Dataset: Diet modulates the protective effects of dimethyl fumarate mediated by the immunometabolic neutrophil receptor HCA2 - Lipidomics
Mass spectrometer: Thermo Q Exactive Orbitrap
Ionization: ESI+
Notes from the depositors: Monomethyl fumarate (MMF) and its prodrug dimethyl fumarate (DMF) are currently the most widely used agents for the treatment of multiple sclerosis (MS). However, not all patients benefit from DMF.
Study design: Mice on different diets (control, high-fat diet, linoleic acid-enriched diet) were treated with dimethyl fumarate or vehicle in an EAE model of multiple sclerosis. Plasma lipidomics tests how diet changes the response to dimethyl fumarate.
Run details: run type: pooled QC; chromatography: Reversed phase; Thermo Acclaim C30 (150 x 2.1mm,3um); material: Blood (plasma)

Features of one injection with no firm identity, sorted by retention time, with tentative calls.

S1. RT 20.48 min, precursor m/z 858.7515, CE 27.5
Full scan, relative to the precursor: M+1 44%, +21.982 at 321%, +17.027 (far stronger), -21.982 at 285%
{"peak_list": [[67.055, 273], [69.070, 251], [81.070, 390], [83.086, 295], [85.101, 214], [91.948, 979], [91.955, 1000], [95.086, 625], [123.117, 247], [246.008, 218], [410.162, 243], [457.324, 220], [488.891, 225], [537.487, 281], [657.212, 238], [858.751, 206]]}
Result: Best ion formula, uncertain: C54H100NO6+. A better scan would help confirm this.

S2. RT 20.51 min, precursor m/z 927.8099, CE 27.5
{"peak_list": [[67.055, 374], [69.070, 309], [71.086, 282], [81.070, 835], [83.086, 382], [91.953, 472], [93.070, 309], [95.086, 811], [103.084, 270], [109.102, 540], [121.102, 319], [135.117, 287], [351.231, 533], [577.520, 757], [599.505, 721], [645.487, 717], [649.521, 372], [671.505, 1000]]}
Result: The ion is C58H107N2O6+. Another ion of the same compound would help confirm this. The spectrum may be mixed.
Assigned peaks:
67.055 = C5H7+
69.070 = C5H9+
71.086 = C5H11+
81.070 = C6H9+
83.086 = C6H11+
93.070 = C7H9+
95.086 = C7H11+
109.102 = C8H13+
121.102 = C9H13+
135.117 = C10H15+
645.487 = C38H65N2O6+
649.521 = C38H69N2O6+

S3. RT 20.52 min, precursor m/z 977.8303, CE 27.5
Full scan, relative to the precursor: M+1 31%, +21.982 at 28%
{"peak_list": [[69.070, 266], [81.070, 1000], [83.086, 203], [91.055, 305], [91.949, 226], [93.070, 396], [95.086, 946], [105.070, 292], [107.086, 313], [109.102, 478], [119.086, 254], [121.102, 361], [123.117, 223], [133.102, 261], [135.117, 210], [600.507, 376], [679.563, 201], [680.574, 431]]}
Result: Best ion formula, uncertain: C62H109N2O6+. Another ion of the same compound would help confirm this.
Assigned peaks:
69.070 = C5H9+
81.070 = C6H9+
83.086 = C6H11+
91.055 = C7H7+
93.070 = C7H9+
95.086 = C7H11+
105.070 = C8H9+
107.086 = C8H11+
109.102 = C8H13+
119.086 = C9H11+
121.102 = C9H13+
123.117 = C9H15+
133.102 = C10H13+
135.117 = C10H15+
679.563 = C40H75N2O6+

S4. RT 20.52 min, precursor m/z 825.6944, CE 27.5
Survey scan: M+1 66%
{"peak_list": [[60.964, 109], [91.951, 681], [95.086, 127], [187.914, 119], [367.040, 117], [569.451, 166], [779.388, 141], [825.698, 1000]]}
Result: The ion is C51H94NaO6+. Another ion of the same compound would help confirm this.

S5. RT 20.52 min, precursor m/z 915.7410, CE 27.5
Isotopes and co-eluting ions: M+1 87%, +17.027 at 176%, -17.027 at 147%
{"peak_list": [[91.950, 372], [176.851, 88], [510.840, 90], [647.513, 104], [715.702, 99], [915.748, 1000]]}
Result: The ion is C58H100NaO6+. Another ion of the same compound would help confirm this.

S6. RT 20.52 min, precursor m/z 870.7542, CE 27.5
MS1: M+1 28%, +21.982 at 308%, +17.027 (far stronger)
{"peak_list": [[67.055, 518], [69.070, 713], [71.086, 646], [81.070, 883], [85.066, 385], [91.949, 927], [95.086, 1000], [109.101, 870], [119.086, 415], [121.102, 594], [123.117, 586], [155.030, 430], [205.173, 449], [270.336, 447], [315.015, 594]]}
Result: Best ion formula, uncertain: C55H100NO6+.
Assigned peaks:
67.055 = C5H7+
69.070 = C5H9+
71.086 = C5H11+
81.070 = C6H9+
85.066 = C5H9O+
95.086 = C7H11+
109.101 = C8H13+
119.086 = C9H11+
121.102 = C9H13+
123.117 = C9H15+

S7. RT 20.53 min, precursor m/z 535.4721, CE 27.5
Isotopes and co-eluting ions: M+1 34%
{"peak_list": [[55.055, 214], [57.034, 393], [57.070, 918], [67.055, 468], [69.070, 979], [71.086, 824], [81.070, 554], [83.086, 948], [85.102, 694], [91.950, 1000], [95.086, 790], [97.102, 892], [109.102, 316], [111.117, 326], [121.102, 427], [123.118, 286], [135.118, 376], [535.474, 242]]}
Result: The ion is C34H63O4+.
Assigned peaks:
55.055 = C4H7+
57.034 = C3H5O+
57.070 = C4H9+
67.055 = C5H7+
69.070 = C5H9+
71.086 = C5H11+
81.070 = C6H9+
83.086 = C6H11+
85.102 = C6H13+
95.086 = C7H11+
97.102 = C7H13+
109.102 = C8H13+
111.117 = C8H15+
121.102 = C9H13+
123.118 = C9H15+
135.118 = C10H15+
535.474 = precursor

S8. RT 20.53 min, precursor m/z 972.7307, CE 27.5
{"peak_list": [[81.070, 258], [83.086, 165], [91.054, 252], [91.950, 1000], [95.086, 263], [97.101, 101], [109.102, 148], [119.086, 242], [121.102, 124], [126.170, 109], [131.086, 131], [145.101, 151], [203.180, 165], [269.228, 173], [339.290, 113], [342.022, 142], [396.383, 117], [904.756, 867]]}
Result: Fragments with one fitting formula: 145.101 C11H13+, 131.086 C10H11+, 121.102 C9H13+, 119.086 C9H11+, 109.102 C8H13+, 97.101 C7H13+, 95.086 C7H11+, 91.054 C7H7+, 83.086 C6H11+, 81.070 C6H9+. Commonly read as 91.054 (benzyl or tropylium), though other structures fit. Formula: undetermined. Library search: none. The spectrum may be mixed.

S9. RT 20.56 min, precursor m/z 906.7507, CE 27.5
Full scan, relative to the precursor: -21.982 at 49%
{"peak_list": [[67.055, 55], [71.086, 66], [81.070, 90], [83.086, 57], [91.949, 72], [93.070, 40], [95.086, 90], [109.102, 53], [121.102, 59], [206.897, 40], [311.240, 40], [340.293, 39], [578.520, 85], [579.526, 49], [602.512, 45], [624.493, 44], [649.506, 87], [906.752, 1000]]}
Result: Best ion formula, uncertain: C58H100NO6+. A better scan would help confirm this.
Assigned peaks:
67.055 = C5H7+
71.086 = C5H11+
81.070 = C6H9+
83.086 = C6H11+
93.070 = C7H9+
95.086 = C7H11+
109.102 = C8H13+
121.102 = C9H13+
311.240 = C22H31O+
578.520 = C36H68NO4+
602.512 = C38H68NO4+
649.506 = C42H67NO4+•
906.752 = precursor

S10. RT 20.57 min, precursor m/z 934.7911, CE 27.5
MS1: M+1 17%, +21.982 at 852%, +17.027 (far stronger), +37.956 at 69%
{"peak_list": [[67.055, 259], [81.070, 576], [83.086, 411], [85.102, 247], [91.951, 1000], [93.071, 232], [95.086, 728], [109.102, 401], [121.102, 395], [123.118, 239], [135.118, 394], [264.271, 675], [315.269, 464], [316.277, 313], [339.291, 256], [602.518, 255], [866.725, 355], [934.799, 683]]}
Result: The ion is C61H105O6+. What was isolated is the M+1 isotope of that ion.

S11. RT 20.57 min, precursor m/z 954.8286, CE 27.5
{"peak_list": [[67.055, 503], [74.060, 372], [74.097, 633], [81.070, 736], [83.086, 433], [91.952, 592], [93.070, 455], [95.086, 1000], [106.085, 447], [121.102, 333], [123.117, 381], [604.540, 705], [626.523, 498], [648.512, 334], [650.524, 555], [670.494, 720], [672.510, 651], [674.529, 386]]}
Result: Fragments with one fitting formula: 123.117 C9H15+, 121.102 C9H13+, 95.086 C7H11+, 93.070 C7H9+, 83.086 C6H11+, 81.070 C6H9+, 74.097 C4H12N+, 74.060 C3H8NO+, 67.055 C5H7+. Formula: undetermined. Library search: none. The spectrum may be mixed.

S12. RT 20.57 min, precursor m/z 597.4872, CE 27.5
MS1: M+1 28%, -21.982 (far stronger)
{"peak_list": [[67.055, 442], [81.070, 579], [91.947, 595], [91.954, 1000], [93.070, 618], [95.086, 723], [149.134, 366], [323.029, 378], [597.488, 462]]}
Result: The ion is C39H65O4+. A better scan would help confirm this.
Assigned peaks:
67.055 = C5H7+
81.070 = C6H9+
93.070 = C7H9+
95.086 = C7H11+
597.488 = precursor

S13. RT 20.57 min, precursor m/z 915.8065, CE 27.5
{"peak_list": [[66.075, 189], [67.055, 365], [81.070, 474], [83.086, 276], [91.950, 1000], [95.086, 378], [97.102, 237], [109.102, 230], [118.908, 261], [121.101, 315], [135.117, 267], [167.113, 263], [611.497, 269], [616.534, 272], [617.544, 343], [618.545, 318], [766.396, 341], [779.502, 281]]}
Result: Best ion formula, uncertain: C57H107N2O6+. Another ion of the same compound would help confirm this. The spectrum may be mixed.
Assigned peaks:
67.055 = C5H7+
81.070 = C6H9+
83.086 = C6H11+
95.086 = C7H11+
97.102 = C7H13+
109.102 = C8H13+
121.101 = C9H13+
135.117 = C10H15+
611.497 = C35H67N2O6+
616.534 = C39H70NO4+
617.544 = C35H73N2O6+
618.545 = C39H72NO4+

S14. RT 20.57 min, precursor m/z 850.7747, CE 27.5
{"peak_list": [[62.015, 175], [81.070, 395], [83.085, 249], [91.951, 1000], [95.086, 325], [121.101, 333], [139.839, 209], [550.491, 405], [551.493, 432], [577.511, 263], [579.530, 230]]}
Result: Best ion formula, uncertain: C53H102NO6+. What was isolated is the M+2 isotope of that ion.

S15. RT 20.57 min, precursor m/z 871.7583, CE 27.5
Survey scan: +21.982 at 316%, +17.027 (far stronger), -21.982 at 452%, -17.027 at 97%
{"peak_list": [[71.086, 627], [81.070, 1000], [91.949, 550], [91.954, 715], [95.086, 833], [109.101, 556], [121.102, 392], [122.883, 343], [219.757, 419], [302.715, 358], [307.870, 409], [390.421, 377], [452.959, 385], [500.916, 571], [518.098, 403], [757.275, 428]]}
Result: Best ion formula, uncertain: C55H100NO6+. What was isolated is the M+1 isotope of that ion.

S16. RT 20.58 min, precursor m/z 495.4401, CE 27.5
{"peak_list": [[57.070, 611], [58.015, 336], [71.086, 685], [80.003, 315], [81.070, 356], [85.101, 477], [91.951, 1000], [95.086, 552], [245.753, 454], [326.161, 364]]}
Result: Best ion formula, uncertain: C31H59O4+.
Assigned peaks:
57.070 = C4H9+
71.086 = C5H11+
81.070 = C6H9+
85.101 = C6H13+
95.086 = C7H11+

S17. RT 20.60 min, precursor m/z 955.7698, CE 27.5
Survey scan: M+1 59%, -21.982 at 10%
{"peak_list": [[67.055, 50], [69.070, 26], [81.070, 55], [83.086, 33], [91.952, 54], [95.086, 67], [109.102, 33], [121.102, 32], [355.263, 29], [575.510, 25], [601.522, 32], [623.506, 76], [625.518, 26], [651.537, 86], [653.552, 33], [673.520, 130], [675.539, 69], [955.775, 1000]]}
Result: Ion C61H104NaO6+, likely [M+Na]+ of C61H104O6; structure open. Class: Glycerolipids.
Assigned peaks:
67.055 = C5H7+
69.070 = C5H9+
81.070 = C6H9+
83.086 = C6H11+
95.086 = C7H11+
109.102 = C8H13+
121.102 = C9H13+
955.775 = precursor

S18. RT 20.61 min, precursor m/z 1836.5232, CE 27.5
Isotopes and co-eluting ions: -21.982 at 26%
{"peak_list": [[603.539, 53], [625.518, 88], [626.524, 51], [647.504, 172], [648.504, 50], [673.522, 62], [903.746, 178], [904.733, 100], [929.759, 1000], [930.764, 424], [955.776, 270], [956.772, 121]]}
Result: The ion is C118H204NaO12+. Another ion of the same compound would help confirm this. Some main peaks are unassigned, so the spectrum may be mixed.

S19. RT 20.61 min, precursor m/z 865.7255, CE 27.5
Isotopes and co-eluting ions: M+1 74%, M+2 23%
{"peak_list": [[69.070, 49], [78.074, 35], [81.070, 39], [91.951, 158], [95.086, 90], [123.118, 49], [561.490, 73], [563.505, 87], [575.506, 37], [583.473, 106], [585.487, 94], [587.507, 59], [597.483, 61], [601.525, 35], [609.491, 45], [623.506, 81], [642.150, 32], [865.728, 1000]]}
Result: The ion is C54H98NaO6+.
Assigned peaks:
69.070 = C5H9+
81.070 = C6H9+
95.086 = C7H11+
123.118 = C9H15+
597.483 = C37H66NaO4+
601.525 = C39H69O4+
609.491 = C38H66NaO4+
623.506 = C39H68NaO4+
865.728 = precursor

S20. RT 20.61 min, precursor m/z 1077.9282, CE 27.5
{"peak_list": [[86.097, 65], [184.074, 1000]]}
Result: Best ion formula, uncertain: C65H126N2O7P+.
Assigned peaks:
86.097 = C5H12N+
184.074 = C5H15NO4P+

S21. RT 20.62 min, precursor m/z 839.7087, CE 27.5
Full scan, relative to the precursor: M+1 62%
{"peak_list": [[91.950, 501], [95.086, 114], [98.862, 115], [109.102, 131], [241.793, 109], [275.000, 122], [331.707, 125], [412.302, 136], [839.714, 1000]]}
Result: The ion is C52H96NaO6+. Another ion of the same compound would help confirm this.

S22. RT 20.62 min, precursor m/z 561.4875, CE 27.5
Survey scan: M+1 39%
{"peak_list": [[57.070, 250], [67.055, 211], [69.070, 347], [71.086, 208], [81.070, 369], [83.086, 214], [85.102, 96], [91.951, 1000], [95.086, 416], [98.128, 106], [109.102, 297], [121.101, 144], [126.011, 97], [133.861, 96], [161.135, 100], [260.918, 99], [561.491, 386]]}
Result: Best ion formula, uncertain: C36H65O4+. The call may need more than this one scan.
Assigned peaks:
57.070 = C4H9+
67.055 = C5H7+
69.070 = C5H9+
71.086 = C5H11+
81.070 = C6H9+
83.086 = C6H11+
85.102 = C6H13+
95.086 = C7H11+
109.102 = C8H13+
121.101 = C9H13+
561.491 = precursor

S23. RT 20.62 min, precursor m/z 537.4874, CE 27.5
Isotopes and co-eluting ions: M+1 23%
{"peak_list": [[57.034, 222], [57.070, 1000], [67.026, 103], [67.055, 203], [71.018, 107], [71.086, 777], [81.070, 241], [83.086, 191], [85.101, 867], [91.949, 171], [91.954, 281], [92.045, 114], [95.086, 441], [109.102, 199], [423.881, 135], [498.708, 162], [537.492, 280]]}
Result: Best ion formula, uncertain: C34H65O4+.
Assigned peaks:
57.034 = C3H5O+
57.070 = C4H9+
67.055 = C5H7+
71.086 = C5H11+
81.070 = C6H9+
83.086 = C6H11+
85.101 = C6H13+
95.086 = C7H11+
109.102 = C8H13+
537.492 = precursor

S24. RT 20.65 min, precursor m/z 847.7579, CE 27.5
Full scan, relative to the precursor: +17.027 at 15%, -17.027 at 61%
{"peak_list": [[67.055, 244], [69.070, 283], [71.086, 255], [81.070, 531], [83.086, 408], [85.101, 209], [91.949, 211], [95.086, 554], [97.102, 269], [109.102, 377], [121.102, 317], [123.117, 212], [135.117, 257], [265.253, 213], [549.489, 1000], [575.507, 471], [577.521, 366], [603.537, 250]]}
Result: Fragments with one fitting formula: 135.117 C10H15+, 123.117 C9H15+, 121.102 C9H13+, 109.102 C8H13+, 97.102 C7H13+, 95.086 C7H11+, 85.101 C6H13+, 83.086 C6H11+, 81.070 C6H9+, 71.086 C5H11+, 69.070 C5H9+, 67.055 C5H7+. Formula: undetermined. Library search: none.

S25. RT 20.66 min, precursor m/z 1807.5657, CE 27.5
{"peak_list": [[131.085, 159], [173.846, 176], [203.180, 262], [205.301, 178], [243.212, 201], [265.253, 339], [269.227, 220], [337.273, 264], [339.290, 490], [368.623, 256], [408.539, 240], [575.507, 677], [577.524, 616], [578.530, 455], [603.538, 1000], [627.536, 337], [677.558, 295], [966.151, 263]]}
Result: The ion is C116H208NO12+. Another ion of the same compound would help confirm this. Some main peaks are unassigned, so the spectrum may be mixed.
